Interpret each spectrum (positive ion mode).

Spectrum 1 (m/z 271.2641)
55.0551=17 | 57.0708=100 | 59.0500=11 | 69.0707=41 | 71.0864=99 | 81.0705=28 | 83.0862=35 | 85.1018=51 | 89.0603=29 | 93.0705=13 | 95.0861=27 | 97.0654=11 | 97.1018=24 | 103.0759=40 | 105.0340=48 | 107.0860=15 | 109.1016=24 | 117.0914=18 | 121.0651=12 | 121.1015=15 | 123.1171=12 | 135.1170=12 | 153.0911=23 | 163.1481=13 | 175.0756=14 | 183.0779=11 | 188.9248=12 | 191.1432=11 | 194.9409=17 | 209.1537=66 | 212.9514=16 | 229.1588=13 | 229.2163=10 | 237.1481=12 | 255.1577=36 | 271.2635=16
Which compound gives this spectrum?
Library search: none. Formula: undetermined. Low-mass fragments fit 117.0914 C6H13O2+, 103.0759 C5H11O2+, 97.1018 C7H13+, 89.0603 C4H9O2+, 85.1018 C6H13+, 83.0862 C6H11+, 71.0864 C5H11+, 69.0707 C5H9+, 59.0500 C3H7O+, 57.0708 C4H9+. Commonly read as 89.0603 (polyethylene glycol unit), though other structures fit. RT = 11.1 min

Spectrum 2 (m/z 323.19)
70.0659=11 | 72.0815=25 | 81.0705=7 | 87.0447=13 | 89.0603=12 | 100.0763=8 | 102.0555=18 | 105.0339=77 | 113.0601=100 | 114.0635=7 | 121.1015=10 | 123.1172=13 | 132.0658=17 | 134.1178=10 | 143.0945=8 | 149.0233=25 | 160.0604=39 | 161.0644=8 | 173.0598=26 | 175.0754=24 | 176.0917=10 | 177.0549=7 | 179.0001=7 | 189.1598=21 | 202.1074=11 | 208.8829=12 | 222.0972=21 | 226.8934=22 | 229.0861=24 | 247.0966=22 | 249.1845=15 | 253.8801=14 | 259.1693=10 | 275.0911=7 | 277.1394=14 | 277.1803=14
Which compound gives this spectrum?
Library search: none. Formula: undetermined. Low-mass fragments fit 134.1178 C6H16NO2+, 123.1172 C9H15+, 121.1015 C9H13+, 113.0601 C6H9O2+, 102.0555 C4H8NO2+, 100.0763 C5H10NO+, 89.0603 C4H9O2+, 87.0447 C4H7O2+, 81.0705 C6H9+, 72.0815 C4H10N+, 70.0659 C4H8N+. RT = 11.1 min

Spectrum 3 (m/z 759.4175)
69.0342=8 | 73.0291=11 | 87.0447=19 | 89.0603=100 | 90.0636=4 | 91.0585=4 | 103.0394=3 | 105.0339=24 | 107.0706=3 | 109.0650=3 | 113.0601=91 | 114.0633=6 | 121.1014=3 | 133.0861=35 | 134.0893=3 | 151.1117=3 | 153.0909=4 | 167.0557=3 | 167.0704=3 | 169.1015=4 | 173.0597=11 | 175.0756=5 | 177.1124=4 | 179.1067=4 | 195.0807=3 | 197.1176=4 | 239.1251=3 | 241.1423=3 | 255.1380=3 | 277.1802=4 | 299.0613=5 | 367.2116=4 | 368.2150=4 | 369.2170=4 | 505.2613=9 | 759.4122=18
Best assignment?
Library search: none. Formula: undetermined. Low-mass fragments fit 113.0601 C6H9O2+, 89.0603 C4H9O2+, 87.0447 C4H7O2+, 73.0291 C3H5O2+, 69.0342 C4H5O+. Commonly read as 89.0603 (polyethylene glycol unit), though other structures fit. RT = 11.1 min

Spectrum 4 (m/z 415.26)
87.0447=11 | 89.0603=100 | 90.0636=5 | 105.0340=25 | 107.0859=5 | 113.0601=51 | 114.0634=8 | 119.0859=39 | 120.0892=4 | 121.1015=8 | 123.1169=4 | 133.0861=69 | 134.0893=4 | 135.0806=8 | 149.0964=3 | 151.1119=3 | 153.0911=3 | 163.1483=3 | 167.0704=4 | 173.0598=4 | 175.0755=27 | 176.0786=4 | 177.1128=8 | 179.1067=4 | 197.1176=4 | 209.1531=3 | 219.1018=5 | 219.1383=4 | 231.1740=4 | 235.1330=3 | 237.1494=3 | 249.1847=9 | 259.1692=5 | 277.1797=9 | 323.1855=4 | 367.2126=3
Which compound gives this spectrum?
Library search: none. Formula: undetermined. Low-mass fragments fit 121.1015 C9H13+, 119.0859 C9H11+, 113.0601 C6H9O2+, 89.0603 C4H9O2+, 87.0447 C4H7O2+. Commonly read as 89.0603 (polyethylene glycol unit), though other structures fit. RT = 11.2 min

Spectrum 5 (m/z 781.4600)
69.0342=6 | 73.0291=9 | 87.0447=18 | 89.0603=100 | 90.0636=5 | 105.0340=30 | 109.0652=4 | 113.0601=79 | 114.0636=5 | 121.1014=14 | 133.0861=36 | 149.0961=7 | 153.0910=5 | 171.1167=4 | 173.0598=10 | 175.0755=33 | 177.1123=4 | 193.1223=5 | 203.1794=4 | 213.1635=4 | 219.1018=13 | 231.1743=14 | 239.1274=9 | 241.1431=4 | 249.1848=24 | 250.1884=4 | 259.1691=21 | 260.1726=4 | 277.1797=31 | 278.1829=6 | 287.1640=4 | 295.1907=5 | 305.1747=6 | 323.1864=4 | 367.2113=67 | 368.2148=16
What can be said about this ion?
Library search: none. Formula: undetermined. Low-mass fragments fit 121.1014 C9H13+, 113.0601 C6H9O2+, 89.0603 C4H9O2+, 87.0447 C4H7O2+, 73.0291 C3H5O2+, 69.0342 C4H5O+. Commonly read as 89.0603 (polyethylene glycol unit), though other structures fit. RT = 11.2 min

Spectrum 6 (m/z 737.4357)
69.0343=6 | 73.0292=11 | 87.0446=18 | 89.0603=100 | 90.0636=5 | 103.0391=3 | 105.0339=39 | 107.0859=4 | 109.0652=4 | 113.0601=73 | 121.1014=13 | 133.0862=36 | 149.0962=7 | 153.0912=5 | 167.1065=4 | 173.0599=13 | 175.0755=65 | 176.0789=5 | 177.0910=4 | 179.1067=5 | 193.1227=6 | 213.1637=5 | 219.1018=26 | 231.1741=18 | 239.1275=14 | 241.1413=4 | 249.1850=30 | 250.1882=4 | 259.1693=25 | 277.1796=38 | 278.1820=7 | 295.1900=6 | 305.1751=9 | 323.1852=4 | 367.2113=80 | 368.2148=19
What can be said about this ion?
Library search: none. Formula: undetermined. Low-mass fragments fit 121.1014 C9H13+, 113.0601 C6H9O2+, 89.0603 C4H9O2+, 87.0446 C4H7O2+, 73.0292 C3H5O2+, 69.0343 C4H5O+. Commonly read as 89.0603 (polyethylene glycol unit), though other structures fit. RT = 11.2 min

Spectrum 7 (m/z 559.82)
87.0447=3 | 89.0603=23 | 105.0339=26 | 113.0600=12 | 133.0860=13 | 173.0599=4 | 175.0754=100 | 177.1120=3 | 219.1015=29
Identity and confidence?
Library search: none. Formula: undetermined. Low-mass fragments fit 113.0600 C6H9O2+, 89.0603 C4H9O2+. Commonly read as 89.0603 (polyethylene glycol unit), though other structures fit. RT = 11.2 min

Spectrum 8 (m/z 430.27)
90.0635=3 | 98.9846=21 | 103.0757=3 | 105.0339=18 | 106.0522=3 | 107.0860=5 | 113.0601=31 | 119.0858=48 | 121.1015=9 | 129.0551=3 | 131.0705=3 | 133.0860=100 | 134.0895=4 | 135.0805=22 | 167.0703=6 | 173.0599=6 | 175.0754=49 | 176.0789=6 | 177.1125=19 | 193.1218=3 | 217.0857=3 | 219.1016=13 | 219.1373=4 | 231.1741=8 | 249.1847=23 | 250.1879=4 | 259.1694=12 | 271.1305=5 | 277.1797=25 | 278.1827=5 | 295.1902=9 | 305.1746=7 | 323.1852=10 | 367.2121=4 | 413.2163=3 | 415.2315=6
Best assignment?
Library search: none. Formula: undetermined. Low-mass fragments fit 121.1015 C9H13+, 119.0858 C9H11+, 113.0601 C6H9O2+. RT = 11.2 min

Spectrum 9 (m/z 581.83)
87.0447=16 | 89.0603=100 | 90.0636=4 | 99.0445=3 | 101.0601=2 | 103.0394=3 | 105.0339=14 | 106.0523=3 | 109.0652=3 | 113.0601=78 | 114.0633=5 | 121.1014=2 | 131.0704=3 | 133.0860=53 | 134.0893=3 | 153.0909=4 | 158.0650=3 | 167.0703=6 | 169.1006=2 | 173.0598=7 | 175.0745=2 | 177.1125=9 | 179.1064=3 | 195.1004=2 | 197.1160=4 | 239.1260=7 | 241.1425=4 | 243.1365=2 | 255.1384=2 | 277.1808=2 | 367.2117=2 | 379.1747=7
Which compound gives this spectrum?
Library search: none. Formula: undetermined. Low-mass fragments fit 113.0601 C6H9O2+, 89.0603 C4H9O2+, 87.0447 C4H7O2+. Commonly read as 89.0603 (polyethylene glycol unit), though other structures fit. RT = 11.2 min

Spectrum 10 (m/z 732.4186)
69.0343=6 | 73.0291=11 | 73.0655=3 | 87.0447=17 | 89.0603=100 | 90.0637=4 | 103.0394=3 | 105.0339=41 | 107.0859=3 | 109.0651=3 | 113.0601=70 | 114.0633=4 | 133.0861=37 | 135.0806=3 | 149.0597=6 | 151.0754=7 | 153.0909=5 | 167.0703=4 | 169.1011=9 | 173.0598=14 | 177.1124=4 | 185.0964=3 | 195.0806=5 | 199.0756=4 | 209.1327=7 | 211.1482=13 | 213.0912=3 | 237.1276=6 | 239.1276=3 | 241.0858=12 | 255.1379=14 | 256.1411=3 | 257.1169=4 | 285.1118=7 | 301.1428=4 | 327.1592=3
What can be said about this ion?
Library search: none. Formula: undetermined. Low-mass fragments fit 113.0601 C6H9O2+, 89.0603 C4H9O2+, 87.0447 C4H7O2+, 73.0291 C3H5O2+, 69.0343 C4H5O+. Commonly read as 89.0603 (polyethylene glycol unit), though other structures fit. RT = 11.3 min

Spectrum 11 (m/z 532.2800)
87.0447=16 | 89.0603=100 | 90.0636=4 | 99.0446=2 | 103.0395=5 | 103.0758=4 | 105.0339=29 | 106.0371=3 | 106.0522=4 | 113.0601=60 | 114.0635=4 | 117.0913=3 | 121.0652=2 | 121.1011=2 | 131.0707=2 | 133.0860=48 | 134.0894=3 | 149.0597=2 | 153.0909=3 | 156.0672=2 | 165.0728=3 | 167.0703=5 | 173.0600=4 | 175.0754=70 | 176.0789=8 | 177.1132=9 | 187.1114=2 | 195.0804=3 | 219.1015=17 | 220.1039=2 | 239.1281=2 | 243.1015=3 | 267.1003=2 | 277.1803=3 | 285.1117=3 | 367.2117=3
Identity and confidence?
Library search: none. Formula: undetermined. Low-mass fragments fit 113.0601 C6H9O2+, 103.0395 C4H7O3+, 89.0603 C4H9O2+, 87.0447 C4H7O2+. Commonly read as 89.0603 (polyethylene glycol unit), though other structures fit. RT = 11.3 min

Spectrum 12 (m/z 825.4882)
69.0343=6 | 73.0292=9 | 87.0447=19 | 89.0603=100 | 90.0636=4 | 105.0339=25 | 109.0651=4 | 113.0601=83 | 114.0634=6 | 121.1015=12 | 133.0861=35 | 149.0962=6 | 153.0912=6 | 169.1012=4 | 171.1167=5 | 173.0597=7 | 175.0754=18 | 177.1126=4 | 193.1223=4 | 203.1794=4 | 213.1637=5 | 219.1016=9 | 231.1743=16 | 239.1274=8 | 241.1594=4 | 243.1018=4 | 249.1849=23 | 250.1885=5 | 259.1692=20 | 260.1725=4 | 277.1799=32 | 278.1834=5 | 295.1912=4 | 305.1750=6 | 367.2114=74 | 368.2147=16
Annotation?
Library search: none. Formula: undetermined. Low-mass fragments fit 121.1015 C9H13+, 113.0601 C6H9O2+, 89.0603 C4H9O2+, 87.0447 C4H7O2+, 73.0292 C3H5O2+, 69.0343 C4H5O+. Commonly read as 89.0603 (polyethylene glycol unit), though other structures fit. RT = 11.3 min

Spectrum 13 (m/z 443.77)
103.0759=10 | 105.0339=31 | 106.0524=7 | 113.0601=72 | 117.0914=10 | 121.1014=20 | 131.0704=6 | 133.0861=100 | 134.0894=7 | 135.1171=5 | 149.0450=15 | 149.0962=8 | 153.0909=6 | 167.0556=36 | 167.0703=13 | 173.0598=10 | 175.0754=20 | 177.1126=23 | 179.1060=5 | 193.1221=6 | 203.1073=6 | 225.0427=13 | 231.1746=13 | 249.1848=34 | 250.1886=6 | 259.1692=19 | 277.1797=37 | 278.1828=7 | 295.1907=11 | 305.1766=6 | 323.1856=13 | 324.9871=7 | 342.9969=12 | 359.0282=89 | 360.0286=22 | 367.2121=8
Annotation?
Reads as siloxane background ion. RT = 11.3 min

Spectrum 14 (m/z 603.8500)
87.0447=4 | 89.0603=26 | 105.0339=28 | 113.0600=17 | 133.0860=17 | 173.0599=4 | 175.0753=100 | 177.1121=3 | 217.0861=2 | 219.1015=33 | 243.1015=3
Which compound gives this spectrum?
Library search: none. Formula: undetermined. Low-mass fragments fit 113.0600 C6H9O2+, 89.0603 C4H9O2+. Commonly read as 89.0603 (polyethylene glycol unit), though other structures fit. RT = 11.3 min

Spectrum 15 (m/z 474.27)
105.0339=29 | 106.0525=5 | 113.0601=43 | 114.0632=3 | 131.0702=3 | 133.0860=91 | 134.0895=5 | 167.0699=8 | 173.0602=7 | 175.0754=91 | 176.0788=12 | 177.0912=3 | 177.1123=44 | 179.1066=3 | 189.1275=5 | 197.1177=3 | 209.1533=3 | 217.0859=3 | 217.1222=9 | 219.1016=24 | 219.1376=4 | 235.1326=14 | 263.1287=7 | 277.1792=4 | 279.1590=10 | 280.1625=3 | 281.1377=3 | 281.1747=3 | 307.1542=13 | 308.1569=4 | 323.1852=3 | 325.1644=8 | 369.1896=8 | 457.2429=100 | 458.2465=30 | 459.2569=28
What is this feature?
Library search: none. Formula: undetermined. Low-mass fragments fit 113.0601 C6H9O2+. RT = 11.3 min

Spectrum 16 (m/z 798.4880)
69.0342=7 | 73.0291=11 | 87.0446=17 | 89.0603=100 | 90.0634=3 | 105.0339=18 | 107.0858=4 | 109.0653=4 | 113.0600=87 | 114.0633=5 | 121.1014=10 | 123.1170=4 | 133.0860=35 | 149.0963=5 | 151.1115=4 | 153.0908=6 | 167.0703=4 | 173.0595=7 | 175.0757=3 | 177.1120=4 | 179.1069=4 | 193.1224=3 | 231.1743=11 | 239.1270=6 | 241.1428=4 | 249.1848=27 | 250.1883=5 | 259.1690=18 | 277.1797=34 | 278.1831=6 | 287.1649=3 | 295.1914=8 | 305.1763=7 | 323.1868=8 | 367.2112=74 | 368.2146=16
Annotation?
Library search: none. Formula: undetermined. Low-mass fragments fit 121.1014 C9H13+, 113.0600 C6H9O2+, 89.0603 C4H9O2+, 87.0446 C4H7O2+, 73.0291 C3H5O2+, 69.0342 C4H5O+. Commonly read as 89.0603 (polyethylene glycol unit), though other structures fit. RT = 11.3 min

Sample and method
Source: Theonella swinhoei
Mass spectrometer: Q Exactive
Study design: Extracts of Theonella swinhoei (white chemotype) sponges from Israel and Japan were analysed by LC-MS to study production of theonellamide peptides. Runs cover whole sponge, separated cell fractions and different extraction or acquisition settings.
Preparation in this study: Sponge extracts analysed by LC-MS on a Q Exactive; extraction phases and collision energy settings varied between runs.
Dataset: Theonella swinhoei (white chemotype)
